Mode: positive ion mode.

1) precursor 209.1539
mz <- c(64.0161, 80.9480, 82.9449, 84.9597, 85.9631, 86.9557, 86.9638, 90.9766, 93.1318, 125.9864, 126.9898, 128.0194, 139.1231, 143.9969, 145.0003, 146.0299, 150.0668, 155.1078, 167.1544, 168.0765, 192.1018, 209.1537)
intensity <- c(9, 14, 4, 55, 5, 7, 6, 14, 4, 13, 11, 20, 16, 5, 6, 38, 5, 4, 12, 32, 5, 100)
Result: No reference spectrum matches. No confident formula. Low-mass fragments fit 167.1544 C10H19N2+, 139.1231 C8H15N2+. Eluted at 4.9 min.

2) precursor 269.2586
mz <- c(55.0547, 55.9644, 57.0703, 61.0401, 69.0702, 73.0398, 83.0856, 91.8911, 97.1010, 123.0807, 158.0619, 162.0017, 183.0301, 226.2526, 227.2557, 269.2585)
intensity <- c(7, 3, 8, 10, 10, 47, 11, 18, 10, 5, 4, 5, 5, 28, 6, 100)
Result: Likely formula C16H32N2O ([M+H]+, ion C16H33N2O+). (p = 0.78). Eluted at 5.0 min.
Annotated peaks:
- 55.0547 C4H7+
- 57.0703 C4H9+
- 69.0702 C5H9+
- 73.0398 C2H5N2O+
- 83.0856 C6H11+
- 97.1010 C7H13+
- 123.0807 C8H11O+
- 226.2526 C15H32N+ (loss of HNCO)
- 269.2585 precursor

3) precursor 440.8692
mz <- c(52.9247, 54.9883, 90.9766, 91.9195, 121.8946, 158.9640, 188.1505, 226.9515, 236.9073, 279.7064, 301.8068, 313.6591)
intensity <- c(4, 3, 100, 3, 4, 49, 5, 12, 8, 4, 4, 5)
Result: Reads as inorganic or metal-containing ion. (p = 0.80). Eluted at 5.0 min.

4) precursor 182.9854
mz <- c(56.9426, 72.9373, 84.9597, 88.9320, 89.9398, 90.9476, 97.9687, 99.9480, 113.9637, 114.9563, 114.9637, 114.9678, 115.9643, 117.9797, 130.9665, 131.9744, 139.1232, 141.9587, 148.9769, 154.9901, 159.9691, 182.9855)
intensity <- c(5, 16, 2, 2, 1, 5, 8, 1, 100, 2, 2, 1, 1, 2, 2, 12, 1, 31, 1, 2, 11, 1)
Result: Reads as inorganic or metal-containing ion. (p = 0.80). Eluted at 5.0 min.

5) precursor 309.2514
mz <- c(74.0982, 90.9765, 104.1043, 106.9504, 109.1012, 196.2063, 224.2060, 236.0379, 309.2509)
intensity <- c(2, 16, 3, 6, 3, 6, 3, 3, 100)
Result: Best ion formula, uncertain: C16H34N2NaO2+. This ion alone may not settle the call. Eluted at 5.0 min.

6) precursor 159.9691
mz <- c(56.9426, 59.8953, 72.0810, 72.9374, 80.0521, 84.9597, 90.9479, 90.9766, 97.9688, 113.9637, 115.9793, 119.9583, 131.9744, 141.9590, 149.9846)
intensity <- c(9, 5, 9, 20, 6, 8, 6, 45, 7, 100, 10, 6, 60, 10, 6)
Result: Reads as inorganic or metal-containing ion. (p = 0.80). Eluted at 5.0 min.

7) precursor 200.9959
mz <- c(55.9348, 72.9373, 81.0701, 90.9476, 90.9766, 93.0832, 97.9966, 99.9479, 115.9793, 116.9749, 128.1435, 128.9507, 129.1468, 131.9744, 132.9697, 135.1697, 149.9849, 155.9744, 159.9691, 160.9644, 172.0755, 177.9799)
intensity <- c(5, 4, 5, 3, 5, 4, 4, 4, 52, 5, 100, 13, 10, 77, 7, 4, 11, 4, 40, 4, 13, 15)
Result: Reads as inorganic or metal-containing ion. (p = 0.80). Eluted at 5.0 min.

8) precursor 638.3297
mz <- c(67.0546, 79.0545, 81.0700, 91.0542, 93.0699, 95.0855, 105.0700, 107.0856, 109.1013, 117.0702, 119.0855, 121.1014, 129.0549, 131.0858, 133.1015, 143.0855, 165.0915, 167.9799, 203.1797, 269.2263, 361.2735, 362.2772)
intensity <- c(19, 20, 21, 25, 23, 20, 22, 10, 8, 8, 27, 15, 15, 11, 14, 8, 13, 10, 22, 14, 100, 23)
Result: Probably LPI 20:4, C29H49O12P, as [M+NH4]+. (p = 0.85). Eluted at 5.0 min.
Annotated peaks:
- 67.0546 C5H7+
- 79.0545 C6H7+
- 81.0700 C6H9+
- 91.0542 C7H7+
- 93.0699 C7H9+
- 95.0855 C7H11+
- 105.0700 C8H9+
- 107.0856 C8H11+
- 109.1013 C8H13+
- 117.0702 C9H9+
- 119.0855 C9H11+
- 121.1014 C9H13+
- 129.0549 C6H9O3+
- 131.0858 C10H11+
- 133.1015 C10H13+
- 143.0855 C11H11+
- 165.0915 C10H13O2+
- 203.1797 C15H23+
- 269.2263 C20H29+
- 361.2735 C23H37O3+

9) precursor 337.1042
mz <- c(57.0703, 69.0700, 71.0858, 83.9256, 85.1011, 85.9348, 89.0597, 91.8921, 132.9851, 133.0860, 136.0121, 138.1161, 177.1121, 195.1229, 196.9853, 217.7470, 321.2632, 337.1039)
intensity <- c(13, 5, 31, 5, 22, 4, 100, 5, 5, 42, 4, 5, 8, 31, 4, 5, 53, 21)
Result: Tentatively Diethylene glycol dibenzoate, O=C(OCCOCCOC(=O)c1ccccc1)c1ccccc1 (C18H18O5, [M+Na]+). This ion alone may not settle the call. (p = 0.63). Eluted at 5.0 min.
Annotated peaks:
- 57.0703 C4H9+
- 69.0700 C5H9+
- 71.0858 C5H11+
- 85.1011 C6H13+
- 337.1039 precursor

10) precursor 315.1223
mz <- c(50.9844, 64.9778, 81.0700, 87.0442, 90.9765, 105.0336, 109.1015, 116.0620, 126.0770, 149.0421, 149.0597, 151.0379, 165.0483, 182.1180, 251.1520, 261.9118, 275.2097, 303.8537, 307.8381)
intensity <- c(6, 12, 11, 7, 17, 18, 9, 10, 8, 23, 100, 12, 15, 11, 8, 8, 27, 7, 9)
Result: Best ion formula, uncertain: C18H19O5+. (p = 0.67). Eluted at 5.1 min.
Possible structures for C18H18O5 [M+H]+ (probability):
- Diethylene glycol dibenzoate, O=C(OCCOCCOC(=O)c1ccccc1)c1ccccc1 36%
- not listed 64%
Annotated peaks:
- 81.0700 C6H9+
- 87.0442 C4H7O2+
- 105.0336 C7H5O+
- 109.1015 C8H13+
- 149.0597 C9H9O2+

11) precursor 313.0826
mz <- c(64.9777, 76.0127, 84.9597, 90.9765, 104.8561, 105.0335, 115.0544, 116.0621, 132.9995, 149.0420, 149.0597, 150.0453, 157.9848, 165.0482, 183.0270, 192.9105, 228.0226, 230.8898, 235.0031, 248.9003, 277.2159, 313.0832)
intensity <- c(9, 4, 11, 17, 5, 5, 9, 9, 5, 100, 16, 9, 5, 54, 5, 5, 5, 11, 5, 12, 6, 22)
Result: Best ion formula, uncertain: C17H17N2S2+. (p = 0.60). Eluted at 5.1 min.
Annotated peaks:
- 115.0544 C9H7+
- 149.0420 C9H9S+
- 165.0482 C8H9N2S+
- 183.0270 C12H7S+
- 313.0832 precursor

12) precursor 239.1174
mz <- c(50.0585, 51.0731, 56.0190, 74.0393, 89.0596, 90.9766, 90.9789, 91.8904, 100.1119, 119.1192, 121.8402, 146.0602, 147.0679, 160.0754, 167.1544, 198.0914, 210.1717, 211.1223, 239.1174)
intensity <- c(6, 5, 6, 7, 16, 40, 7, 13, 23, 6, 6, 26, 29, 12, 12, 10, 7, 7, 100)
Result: Best ion formula, uncertain: C15H15N2O+. The call may need more than this one scan. Eluted at 5.1 min.

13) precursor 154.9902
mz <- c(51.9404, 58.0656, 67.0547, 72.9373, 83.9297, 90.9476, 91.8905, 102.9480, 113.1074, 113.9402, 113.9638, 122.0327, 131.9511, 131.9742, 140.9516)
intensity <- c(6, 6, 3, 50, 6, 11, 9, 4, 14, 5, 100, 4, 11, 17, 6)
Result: Reads as inorganic or metal-containing ion. (p = 0.80). Eluted at 5.1 min.

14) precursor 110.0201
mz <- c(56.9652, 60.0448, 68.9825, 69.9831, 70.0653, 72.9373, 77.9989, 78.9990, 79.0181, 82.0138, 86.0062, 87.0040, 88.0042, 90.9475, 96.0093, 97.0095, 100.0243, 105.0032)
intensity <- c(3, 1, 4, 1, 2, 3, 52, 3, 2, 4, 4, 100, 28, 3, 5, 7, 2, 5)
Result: Probably not a sample metabolite as such: magnesium adduct ion, MgC2H4N3O+. (p = 0.91). Eluted at 5.1 min.

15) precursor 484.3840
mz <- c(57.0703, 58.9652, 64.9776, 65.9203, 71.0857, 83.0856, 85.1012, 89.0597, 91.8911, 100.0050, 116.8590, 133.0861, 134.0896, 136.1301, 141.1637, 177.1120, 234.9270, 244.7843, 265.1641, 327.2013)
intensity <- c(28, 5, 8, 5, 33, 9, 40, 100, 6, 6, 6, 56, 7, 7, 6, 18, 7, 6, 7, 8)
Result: [M+NH4]+ of C24H50O8; a weak lead is CCCCCCCCCCOCCOCCOCCOCCOCCOCCOCCO or something close to it. (p = 0.68). Eluted at 5.2 min.
Possible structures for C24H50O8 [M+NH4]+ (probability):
- CCCCCCCCCCOCCOCCOCCOCCOCCOCCOCCO 68%
- not listed 32%
Annotated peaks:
- 57.0703 C4H9+
- 71.0857 C5H11+
- 83.0856 C6H11+
- 85.1012 C6H13+
- 89.0597 C4H9O2+
- 133.0861 C6H13O3+
- 141.1637 C10H21+
- 177.1120 C8H17O4+
- 265.1641 C12H25O6+
- 327.2013 C14H31O8+

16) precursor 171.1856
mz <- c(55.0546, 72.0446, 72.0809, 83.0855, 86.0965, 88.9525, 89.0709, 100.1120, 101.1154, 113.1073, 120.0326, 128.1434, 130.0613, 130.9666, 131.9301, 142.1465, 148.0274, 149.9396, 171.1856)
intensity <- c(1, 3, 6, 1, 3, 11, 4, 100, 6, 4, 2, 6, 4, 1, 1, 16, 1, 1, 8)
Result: Likely formula C10H22N2 ([M+H]+, ion C10H23N2+). (p = 0.88). Eluted at 5.2 min.
Possible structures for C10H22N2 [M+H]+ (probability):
- N,N,N',N'-tetraethylethene-1,2-diamine, CCN(C=CN(CC)CC)CC 17%
- not listed 83%
Annotated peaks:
- 72.0809 C4H10N+ (loss of C6H13N)
- 100.1120 C6H14N+ (loss of C4H9N)
- 113.1073 C6H13N2+ (loss of C4H10)
- 128.1434 C8H18N+ (loss of C2H5N)
- 171.1856 precursor

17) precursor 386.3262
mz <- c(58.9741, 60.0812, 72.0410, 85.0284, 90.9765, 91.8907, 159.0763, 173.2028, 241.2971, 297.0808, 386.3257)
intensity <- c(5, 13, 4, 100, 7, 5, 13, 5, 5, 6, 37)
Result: Best ion formula, uncertain: C22H44NO4+. Class: Fatty Acyls. (p = 0.89). Eluted at 5.2 min.
Annotated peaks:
- 60.0812 C3H10N+
- 85.0284 C4H5O2+
- 386.3257 precursor

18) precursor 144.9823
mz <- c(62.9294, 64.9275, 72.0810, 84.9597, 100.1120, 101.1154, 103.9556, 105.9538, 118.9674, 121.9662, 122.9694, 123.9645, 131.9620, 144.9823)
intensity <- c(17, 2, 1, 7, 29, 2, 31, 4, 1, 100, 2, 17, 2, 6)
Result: Reads as inorganic or metal-containing ion. (p = 0.80). Eluted at 5.2 min.

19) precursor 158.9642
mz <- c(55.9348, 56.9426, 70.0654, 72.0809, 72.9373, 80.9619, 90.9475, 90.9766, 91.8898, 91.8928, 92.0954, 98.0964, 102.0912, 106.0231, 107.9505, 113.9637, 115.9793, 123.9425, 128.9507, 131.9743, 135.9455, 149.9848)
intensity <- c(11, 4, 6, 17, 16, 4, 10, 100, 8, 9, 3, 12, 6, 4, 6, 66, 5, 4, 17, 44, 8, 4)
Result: Reads as inorganic or metal-containing ion. (p = 0.80). Eluted at 5.2 min.

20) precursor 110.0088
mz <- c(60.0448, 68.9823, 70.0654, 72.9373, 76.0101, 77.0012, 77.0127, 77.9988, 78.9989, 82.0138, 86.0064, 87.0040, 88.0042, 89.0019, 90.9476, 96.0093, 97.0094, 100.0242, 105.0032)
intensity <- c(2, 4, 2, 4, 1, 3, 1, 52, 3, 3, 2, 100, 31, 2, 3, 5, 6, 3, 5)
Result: Probably not a sample metabolite as such: magnesium adduct ion, MgC3H4NO2+. (p = 0.94). Eluted at 5.2 min.

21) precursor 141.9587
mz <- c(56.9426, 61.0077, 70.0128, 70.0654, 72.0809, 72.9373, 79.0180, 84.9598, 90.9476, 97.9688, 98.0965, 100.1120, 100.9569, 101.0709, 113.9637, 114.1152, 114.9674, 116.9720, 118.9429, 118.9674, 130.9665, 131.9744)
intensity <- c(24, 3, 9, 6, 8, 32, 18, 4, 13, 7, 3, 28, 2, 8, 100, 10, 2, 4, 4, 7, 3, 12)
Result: Reads as inorganic or metal-containing ion. (p = 0.80). Eluted at 5.3 min.

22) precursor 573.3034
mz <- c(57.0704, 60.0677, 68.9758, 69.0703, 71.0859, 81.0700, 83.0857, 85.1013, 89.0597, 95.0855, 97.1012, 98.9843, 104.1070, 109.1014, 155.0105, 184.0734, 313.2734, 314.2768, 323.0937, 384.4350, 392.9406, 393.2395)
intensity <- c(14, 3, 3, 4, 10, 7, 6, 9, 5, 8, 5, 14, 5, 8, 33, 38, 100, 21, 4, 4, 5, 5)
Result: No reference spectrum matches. Candidate ion formulas, none certain: C25H50O12P+ 0.75; C30H46NaO9+ 0.21. The first would be C25H49O12P as [M+H]+. If C25H50O12P+: fragments: 393.2395 C19H38O6P+, 313.2734 C19H37O3+, 155.0105 C3H8O5P+, 109.1014 C8H13+, 98.9843 H4O4P+, 97.1012 C7H13+, 95.0855 C7H11+, 89.0597 C4H9O2+, 85.1013 C6H13+, 83.0857 C6H11+, 81.0700 C6H9+, 71.0859 C5H11+, 69.0703 C5H9+, 57.0704 C4H9+. Eluted at 5.3 min.

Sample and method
Organism or sample type: Mus sp.
Instrument: Q Exactive
Material: small intestine lumen contents
Data set: Mice GI lumen contents
Keywords: Metabolomics, Mice, Mice GI contents
